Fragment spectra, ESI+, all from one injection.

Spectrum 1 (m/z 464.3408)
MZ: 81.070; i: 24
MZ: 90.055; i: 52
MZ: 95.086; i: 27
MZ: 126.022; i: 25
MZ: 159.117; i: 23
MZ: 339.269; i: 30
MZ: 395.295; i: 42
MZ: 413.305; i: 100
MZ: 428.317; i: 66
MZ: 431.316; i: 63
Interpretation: Ion formula C27H46NO5+; adduct and structure open. RT 4.7 min.

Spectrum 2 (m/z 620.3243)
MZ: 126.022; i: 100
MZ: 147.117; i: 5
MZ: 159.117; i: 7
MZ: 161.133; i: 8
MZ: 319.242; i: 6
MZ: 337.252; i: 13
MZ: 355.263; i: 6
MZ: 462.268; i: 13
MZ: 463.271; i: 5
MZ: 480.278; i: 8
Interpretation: Ion C33H50NO8S+, likely [M+H]+ of C33H49NO8S; structure open. RT 4.8 min.

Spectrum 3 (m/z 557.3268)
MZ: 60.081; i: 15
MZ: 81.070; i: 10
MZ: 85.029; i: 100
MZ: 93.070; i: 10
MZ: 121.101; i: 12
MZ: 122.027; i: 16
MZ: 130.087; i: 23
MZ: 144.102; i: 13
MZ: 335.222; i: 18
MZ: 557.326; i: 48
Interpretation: Fragments with one fitting formula: 121.101 C9H13+, 93.070 C7H9+, 85.029 C4H5O2+, 81.070 C6H9+, 60.081 C3H10N+. Commonly read as 85.029 (the acylcarnitine marker), though other structures fit. RT 4.6 min.

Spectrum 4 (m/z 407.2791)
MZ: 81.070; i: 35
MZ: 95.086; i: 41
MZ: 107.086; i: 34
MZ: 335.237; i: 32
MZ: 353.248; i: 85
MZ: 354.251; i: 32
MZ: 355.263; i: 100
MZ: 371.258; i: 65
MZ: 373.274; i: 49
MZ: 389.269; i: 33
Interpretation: Precursor loses H2O to 389.269, 2 H2O to 371.258, 3 H2O to 353.248. Main product ions: 371.258 C24H35O3+, 353.248 C24H33O2+. Ion formula C24H39O5+; adduct and structure open. RT 4.7 min.

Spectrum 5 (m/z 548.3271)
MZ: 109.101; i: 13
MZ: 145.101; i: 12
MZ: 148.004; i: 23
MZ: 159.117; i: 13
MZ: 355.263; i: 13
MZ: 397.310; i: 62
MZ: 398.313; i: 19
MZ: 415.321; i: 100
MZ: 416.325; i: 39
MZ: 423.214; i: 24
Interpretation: Best ion formula, uncertain: C27H50NO8S+. RT 4.6 min.

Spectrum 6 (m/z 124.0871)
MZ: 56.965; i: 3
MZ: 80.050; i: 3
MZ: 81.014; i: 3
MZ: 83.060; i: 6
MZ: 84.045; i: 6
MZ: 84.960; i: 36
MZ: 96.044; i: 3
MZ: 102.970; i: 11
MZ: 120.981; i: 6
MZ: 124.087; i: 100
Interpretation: Best ion formula, uncertain: C6H10N3+. RT 4.6 min.

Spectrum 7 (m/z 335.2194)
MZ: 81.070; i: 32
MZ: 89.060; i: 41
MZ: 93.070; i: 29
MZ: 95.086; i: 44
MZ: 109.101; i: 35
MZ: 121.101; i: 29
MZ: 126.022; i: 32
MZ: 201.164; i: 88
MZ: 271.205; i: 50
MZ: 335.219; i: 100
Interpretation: Precursor loses CH2O2 + H2O to 271.205. Fragments with one fitting formula: 109.101 C8H13+, 95.086 C7H11+, 93.070 C7H9+, 89.060 C4H9O2+, 81.070 C6H9+. Commonly read as 89.060 (polyethylene glycol unit), though other structures fit. Tentative formulas, best first: C20H31O4+ (score 0.79, explains 91%); C18H32NaO4+ (score 0.13, explains 91%). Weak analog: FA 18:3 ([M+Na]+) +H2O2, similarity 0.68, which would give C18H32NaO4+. RT 4.8 min.

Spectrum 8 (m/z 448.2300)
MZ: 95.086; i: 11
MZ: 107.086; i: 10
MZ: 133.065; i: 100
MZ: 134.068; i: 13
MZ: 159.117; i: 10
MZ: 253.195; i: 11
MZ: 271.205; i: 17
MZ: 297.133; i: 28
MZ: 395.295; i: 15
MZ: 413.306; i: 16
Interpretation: Fragments with one fitting formula: 159.117 C12H15+, 107.086 C8H11+, 95.086 C7H11+. RT 4.7 min.

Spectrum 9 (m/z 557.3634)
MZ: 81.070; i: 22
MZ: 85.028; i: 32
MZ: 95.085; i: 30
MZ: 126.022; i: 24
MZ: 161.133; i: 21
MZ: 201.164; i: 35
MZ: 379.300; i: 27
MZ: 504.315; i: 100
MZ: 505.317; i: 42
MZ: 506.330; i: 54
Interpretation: Ion C29H53N2O6S+, likely [M+NH4]+ of C29H49NO6S; structure open. RT 4.7 min.

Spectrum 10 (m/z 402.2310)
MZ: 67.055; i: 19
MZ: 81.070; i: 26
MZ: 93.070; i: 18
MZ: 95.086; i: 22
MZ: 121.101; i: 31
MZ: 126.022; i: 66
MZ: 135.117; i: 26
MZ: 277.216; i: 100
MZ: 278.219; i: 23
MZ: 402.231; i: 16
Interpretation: Assigned ions: 277.216 C18H29O2+, 126.022 C2H8NO3S+, 121.101 C9H13+. Tentatively the lipid FA 18:3;O amide of taurine (C20H35NO5S, [M+H]+). RT 4.7 min.

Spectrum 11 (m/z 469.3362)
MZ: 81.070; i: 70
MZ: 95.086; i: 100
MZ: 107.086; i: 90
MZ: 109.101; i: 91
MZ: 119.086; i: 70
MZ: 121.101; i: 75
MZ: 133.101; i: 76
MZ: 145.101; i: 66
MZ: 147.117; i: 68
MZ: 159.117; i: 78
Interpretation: Fragments with one fitting formula: 159.117 C12H15+, 133.101 C10H13+, 109.101 C8H13+, 107.086 C8H11+, 95.086 C7H11+. Tentative formulas, best first: C23H49O9+ (score 0.56, explains 100%); C27H49O4S+ (score 0.12, explains 100%). Top candidate: [M+H]+ of C23H48O9. RT 4.6 min.

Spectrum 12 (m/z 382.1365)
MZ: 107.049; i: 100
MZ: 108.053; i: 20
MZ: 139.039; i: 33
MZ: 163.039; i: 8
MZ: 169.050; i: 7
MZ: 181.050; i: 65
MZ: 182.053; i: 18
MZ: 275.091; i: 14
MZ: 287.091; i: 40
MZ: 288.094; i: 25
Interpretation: Ion C22H21O6+, likely [M+H]+ of C22H20O6; structure open. What was isolated is the M+1 isotope of that ion. RT 4.7 min.

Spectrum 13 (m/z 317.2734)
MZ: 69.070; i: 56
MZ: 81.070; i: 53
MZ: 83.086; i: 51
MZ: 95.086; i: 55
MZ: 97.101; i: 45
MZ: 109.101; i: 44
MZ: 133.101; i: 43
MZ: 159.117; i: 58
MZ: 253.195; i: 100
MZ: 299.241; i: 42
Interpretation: Fragments with one fitting formula: 97.101 C7H13+, 95.086 C7H11+, 83.086 C6H11+, 81.070 C6H9+, 69.070 C5H9+. RT 4.8 min.

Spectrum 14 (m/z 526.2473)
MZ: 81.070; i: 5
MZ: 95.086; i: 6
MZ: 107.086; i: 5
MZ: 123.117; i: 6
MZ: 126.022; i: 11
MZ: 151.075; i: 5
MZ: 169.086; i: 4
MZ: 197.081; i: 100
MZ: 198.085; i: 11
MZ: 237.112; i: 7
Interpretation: Fragments with one fitting formula: 123.117 C9H15+, 95.086 C7H11+, 81.070 C6H9+. RT 4.6 min.

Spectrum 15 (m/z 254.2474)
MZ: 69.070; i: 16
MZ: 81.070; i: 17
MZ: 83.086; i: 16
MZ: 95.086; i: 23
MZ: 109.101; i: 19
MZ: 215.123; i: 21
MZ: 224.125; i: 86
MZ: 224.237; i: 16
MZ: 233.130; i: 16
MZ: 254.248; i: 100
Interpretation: Precursor loses CH2O to 224.237. Best ion formula, uncertain: C16H32NO+. RT 4.6 min.

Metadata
Source: Mus musculus
Instrument: Q-Exactive
Preparation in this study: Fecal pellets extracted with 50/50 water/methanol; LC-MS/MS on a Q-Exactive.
Cage: 2
Latitude and longitude as deposited: 32.84 N, 117.26 W
Setting: In chamber
Extract: 50/50 water/methanol
Dose: 8 weeks
Time: collection 10
Material: feces
Genotype: LDLR knockout
Medium: high-fat diet
Treatment: intermittent hypoxia (IHH)
Title: Mouse Fecal Metabolites
Keywords: Mouse, Fecal, Feces
